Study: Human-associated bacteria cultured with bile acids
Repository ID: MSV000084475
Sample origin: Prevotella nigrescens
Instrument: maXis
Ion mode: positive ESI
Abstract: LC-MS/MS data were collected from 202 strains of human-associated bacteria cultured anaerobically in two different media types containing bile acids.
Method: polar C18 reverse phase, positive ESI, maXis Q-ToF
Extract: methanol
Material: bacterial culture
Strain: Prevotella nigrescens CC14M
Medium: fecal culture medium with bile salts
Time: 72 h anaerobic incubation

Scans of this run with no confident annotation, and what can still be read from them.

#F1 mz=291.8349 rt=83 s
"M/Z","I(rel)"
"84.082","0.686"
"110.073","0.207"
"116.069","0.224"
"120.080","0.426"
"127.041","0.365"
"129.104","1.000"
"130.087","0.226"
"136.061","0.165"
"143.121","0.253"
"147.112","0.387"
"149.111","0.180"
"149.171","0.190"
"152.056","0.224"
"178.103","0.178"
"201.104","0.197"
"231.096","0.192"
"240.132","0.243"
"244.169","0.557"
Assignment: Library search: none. No formula scored well. Low-mass fragments fit 84.082 C5H10N+. Commonly read as 84.082 (lysine or pipecolate immonium), though other structures fit.

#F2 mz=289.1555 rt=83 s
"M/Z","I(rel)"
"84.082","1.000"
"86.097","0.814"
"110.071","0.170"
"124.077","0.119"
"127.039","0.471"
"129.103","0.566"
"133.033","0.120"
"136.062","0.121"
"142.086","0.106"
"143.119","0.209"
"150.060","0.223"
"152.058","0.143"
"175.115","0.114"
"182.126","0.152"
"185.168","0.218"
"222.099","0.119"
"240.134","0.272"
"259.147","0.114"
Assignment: Best ion formula, uncertain: C16H21N2O3+. A better scan would help confirm this. Confidence 0.73.

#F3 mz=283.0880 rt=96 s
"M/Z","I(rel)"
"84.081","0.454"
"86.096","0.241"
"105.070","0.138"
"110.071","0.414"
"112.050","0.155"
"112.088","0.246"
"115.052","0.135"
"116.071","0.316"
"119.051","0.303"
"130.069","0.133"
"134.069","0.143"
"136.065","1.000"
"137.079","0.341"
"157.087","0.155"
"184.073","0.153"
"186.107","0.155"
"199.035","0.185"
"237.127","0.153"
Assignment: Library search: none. No formula scored well. Low-mass fragments fit 116.071 C5H10NO2+, 110.071 C5H8N3+, 105.070 C8H9+. Commonly read as 110.071 (histidine immonium), though other structures fit.
